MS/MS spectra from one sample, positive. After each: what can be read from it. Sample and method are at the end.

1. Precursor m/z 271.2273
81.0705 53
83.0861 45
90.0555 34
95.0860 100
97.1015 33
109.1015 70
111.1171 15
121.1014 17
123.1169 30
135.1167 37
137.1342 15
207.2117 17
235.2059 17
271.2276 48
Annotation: C16H31O3+; most likely C16H30O3 as [M+H]+. No structure assigned. Eluted at 5.2 min.
Annotated peaks: 271.2276 C16H31O3+ precursor; 235.2059 C16H27O+ loss of 2 H2O; 207.2117 C15H27+ loss of CH2O2 + H2O; 135.1167 C10H15+; 123.1169 C9H15+; 121.1014 C9H13+; 111.1171 C8H15+; 109.1015 C8H13+; 97.1015 C7H13+; 95.0860 C7H11+; 83.0861 C6H11+; 81.0705 C6H9+

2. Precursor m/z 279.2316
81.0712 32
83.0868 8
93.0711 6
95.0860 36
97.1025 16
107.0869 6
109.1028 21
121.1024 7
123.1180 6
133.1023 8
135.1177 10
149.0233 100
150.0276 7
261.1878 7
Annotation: Composition C18H31O2+; not identified further. A better scan would help confirm this. Eluted at 5.0 min.

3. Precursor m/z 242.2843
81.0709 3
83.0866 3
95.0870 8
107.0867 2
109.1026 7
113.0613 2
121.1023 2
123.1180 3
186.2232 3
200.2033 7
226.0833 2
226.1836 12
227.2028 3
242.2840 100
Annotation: Best ion formula, uncertain: C16H36N+. A better scan would help confirm this. Eluted at 5.1 min.

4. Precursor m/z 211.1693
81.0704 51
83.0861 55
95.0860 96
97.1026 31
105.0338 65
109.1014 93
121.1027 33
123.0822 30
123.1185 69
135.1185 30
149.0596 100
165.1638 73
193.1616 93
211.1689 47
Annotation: Composition C13H23O2+; not identified further. Eluted at 5.0 min.

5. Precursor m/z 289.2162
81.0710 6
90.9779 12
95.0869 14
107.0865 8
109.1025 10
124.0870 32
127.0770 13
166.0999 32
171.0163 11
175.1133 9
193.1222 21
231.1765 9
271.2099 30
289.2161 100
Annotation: Best ion formula, uncertain: C19H29O2+. Eluted at 5.2 min.

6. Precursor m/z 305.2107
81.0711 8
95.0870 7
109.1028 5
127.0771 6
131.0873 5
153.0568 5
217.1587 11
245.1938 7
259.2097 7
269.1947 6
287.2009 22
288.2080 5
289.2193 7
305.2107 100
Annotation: Composition C19H29O3+; not identified further. Eluted at 5.2 min.

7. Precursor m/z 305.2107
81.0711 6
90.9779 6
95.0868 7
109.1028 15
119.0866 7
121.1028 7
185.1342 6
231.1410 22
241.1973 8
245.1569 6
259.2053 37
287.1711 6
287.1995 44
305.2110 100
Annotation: C19H29O3+; most likely C19H28O3 as [M+H]+. No structure assigned. Eluted at 5.0 min.

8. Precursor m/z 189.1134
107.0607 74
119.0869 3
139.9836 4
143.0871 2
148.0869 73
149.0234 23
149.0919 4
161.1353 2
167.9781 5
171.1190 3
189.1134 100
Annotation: Composition C10H13N4+; not identified further. A better scan would help confirm this. Eluted at 5.2 min.
Annotated peaks: 189.1134 C10H13N4+ precursor; 148.0869 C8H10N3+ loss of C2H3N; 107.0607 C6H7N2+ loss of C4H6N2

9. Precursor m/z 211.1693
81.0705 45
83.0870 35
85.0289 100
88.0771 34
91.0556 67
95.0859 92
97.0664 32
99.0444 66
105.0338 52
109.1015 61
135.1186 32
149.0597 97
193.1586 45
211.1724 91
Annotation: Losses from the precursor: H2O to 193.1586. By mass alone: 109.1015 C8H13+, 99.0444 C5H7O2+, 95.0859 C7H11+, 85.0289 C4H5O2+, 81.0705 C6H9+. Eluted at 5.1 min.

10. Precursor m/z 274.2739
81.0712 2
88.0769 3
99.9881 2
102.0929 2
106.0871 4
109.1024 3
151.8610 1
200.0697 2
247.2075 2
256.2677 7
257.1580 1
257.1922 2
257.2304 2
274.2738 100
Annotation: Best ion formula, uncertain: C16H36NO2+. Eluted at 5.2 min.

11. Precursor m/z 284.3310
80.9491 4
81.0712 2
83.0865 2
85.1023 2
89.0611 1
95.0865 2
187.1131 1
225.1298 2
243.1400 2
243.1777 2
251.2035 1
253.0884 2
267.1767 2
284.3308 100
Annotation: Best ion formula, uncertain: C19H42N+. Eluted at 5.1 min.

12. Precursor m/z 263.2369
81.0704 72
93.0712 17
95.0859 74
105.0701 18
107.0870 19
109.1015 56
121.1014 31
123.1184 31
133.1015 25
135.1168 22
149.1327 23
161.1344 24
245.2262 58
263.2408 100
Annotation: Losses from the precursor: H2O to 245.2262. Formula candidates: C18H31O+ (48% of fragment height). Assuming C18H31O+: main product ions: 245.2262 C18H29+, 149.1327 C11H17+, 135.1168 C10H15+, 133.1015 C10H13+, 121.1014 C9H13+, 109.1015 C8H13+, 105.0701 C8H9+, 95.0859 C7H11+, 81.0704 C6H9+. Eluted at 5.3 min.

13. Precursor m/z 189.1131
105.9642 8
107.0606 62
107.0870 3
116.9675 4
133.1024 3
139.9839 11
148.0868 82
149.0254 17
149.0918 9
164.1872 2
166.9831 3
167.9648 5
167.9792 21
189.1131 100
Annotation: Best ion formula, uncertain: C10H13N4+. A better scan would help confirm this. Eluted at 5.0 min.
Annotated peaks: 189.1131 C10H13N4+ precursor; 148.0868 C8H10N3+ loss of C2H3N; 107.0606 C6H7N2+ loss of C4H6N2

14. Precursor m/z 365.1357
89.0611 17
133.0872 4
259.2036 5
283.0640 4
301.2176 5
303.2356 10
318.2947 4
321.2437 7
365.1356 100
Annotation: Best ion formula, uncertain: C20H22NaO5+. This ion alone may not settle the call. Eluted at 5.1 min.

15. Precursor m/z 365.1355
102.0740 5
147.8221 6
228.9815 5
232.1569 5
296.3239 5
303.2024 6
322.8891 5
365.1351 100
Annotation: Best ion formula, uncertain: C20H22NaO5+. This ion alone may not settle the call. Eluted at 5.0 min.

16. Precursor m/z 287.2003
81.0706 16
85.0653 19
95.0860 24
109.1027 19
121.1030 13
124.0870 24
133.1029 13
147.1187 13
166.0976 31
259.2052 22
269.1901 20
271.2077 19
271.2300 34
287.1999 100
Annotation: Best ion formula, uncertain: C19H27O2+. A better scan would help confirm this. Eluted at 5.3 min.

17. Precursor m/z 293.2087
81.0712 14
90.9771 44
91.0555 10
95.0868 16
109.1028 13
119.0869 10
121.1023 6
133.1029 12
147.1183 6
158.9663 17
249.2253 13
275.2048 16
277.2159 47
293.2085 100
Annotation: Best ion formula, uncertain: C16H30NaO3+. This ion alone may not settle the call. Eluted at 5.2 min.

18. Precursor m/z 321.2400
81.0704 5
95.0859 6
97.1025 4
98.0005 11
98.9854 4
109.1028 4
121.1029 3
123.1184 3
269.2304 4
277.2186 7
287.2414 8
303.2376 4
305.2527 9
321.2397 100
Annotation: C18H34NaO3+; most likely C18H34O3 as [M+Na]+. No structure assigned. Eluted at 5.5 min.

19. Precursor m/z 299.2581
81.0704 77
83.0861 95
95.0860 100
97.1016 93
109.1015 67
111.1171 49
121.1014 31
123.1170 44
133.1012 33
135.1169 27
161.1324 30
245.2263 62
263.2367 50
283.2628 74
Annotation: C18H35O3+; most likely C18H34O3 as [M+H]+. No structure assigned. Eluted at 5.6 min.
Annotated peaks: 245.2263 C18H29+ loss of 3 H2O; 161.1324 C12H17+; 135.1169 C10H15+; 133.1012 C10H13+; 123.1170 C9H15+; 121.1014 C9H13+; 111.1171 C8H15+; 109.1015 C8H13+; 97.1016 C7H13+; 95.0860 C7H11+; 83.0861 C6H11+; 81.0704 C6H9+
Possible structures for C18H34O3 [M+H]+ (probability): 0.31 FA 18:1+1O, CCCCCCCCC1OC1CCCCCCCC(=O)O; 0.05 10-Oxooctadecanoic acid, CCCCCCCCC(=O)CCCCCCCCC(=O)O; 0.04 12-Oxooctadecanoic acid, CCCCCCC(=O)CCCCCCCCCCC(=O)O; 0.60 none of these

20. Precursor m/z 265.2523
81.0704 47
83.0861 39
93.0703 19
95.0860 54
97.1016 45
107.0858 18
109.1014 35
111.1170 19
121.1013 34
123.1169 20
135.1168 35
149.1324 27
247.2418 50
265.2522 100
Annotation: Composition C18H33O+; not identified further. Class: Fatty Acyls. Eluted at 5.5 min.
Annotated peaks: 265.2522 C18H33O+ precursor; 149.1324 C11H17+; 135.1168 C10H15+; 123.1169 C9H15+; 121.1013 C9H13+; 111.1170 C8H15+; 109.1014 C8H13+; 107.0858 C8H11+; 97.1016 C7H13+; 95.0860 C7H11+; 93.0703 C7H9+; 83.0861 C6H11+; 81.0704 C6H9+

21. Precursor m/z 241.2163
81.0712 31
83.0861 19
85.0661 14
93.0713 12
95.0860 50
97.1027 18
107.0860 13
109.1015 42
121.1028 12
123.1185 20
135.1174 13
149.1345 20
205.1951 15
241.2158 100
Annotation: Composition C15H29O2+; not identified further. This ion alone may not settle the call. Eluted at 5.3 min.

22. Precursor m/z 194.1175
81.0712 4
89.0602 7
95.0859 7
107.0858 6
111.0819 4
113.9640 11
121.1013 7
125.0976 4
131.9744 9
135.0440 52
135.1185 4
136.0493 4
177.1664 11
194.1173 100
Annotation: Composition C11H16NO2+; not identified further. A better scan would help confirm this. Eluted at 5.4 min.
Annotated peaks: 194.1173 C11H16NO2+ precursor; 135.0440 C8H7O2+ loss of C3H9N; 121.1013 C9H13+ loss of C2H3NO2; 107.0858 C8H11+ loss of C3H5NO2; 95.0859 C7H11+ loss of C4H5NO2

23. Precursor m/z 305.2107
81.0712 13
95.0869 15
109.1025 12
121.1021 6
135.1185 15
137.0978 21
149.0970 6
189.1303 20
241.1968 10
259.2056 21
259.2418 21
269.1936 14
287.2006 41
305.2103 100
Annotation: Losses from the precursor: H2O to 287.2006, CH2O2 to 259.2056. By mass alone: 149.0970 C10H13O+. Eluted at 5.1 min.

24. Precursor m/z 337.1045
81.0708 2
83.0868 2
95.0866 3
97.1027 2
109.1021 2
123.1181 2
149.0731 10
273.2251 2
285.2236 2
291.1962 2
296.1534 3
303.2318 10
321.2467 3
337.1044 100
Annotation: Best ion formula, uncertain: C18H18NaO5+. A better scan would help confirm this. Eluted at 5.3 min.

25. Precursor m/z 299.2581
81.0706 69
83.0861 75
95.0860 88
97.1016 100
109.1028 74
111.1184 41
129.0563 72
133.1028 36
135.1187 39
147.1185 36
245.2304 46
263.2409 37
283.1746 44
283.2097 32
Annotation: Composition C18H35O3+; not identified further. A better scan would help confirm this. Eluted at 5.4 min.

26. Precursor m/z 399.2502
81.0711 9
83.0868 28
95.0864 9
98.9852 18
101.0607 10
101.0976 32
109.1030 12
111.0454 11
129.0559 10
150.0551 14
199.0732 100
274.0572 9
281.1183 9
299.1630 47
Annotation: Tentatively Tri(butoxyethyl)phosphate, CCCCOCCOP(=O)(OCCOCCCC)OCCOCCCC (C18H39O7P, [M+H]+). A better scan would help confirm this. Eluted at 5.4 min.
Annotated peaks: 299.1630 C12H28O6P+; 199.0732 C6H16O5P+; 129.0559 C6H9O3+; 111.0454 C6H7O2+; 101.0607 C5H9O2+; 98.9852 H4O4P+; 95.0864 C7H11+; 81.0711 C6H9+
Possible structures for C18H39O7P [M+H]+ (probability): 0.53 Tri(butoxyethyl)phosphate, CCCCOCCOP(=O)(OCCOCCCC)OCCOCCCC; 0.08 tris[1-(2-methylpropoxy)ethyl] phosphate, CC(C)COC(C)OP(=O)(OC(C)OCC(C)C)OC(C)OCC(C)C; 0.03 tris(3-hydroxyhexyl) phosphate, CCCC(O)CCOP(=O)(OCCC(O)CCC)OCCC(O)CCC; 0.36 none of these

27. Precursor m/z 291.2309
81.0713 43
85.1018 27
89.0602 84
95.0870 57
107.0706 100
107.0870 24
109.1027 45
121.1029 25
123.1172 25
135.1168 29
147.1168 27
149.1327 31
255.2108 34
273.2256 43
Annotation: Losses from the precursor: 2 H2O to 255.2108. By mass alone: 149.1327 C11H17+, 147.1168 C11H15+, 135.1168 C10H15+, 123.1172 C9H15+, 89.0602 C4H9O2+, 85.1018 C6H13+. Possible markers: 89.0602 (polyethylene glycol unit). Eluted at 5.6 min.

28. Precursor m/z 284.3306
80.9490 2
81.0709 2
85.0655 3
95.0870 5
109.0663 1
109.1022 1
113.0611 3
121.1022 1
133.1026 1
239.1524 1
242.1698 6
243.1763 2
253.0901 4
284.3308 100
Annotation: Best ion formula, uncertain: C19H42N+. A better scan would help confirm this. Eluted at 5.1 min.

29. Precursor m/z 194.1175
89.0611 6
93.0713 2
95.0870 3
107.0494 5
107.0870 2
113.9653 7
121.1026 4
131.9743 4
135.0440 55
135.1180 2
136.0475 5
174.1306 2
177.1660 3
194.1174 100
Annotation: Composition C11H16NO2+; not identified further. A better scan would help confirm this. Eluted at 5.3 min.
Annotated peaks: 194.1174 C11H16NO2+ precursor; 135.0440 C8H7O2+ loss of C3H9N; 107.0494 C7H7O+ loss of C4H9NO

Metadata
Listed for the study as a whole: Homo sapiens, environmental samples
Acquired on: Orbitrap (Q-Exactive)
Study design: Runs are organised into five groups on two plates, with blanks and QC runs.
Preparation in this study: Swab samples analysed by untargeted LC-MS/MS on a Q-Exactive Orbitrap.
Material: swab
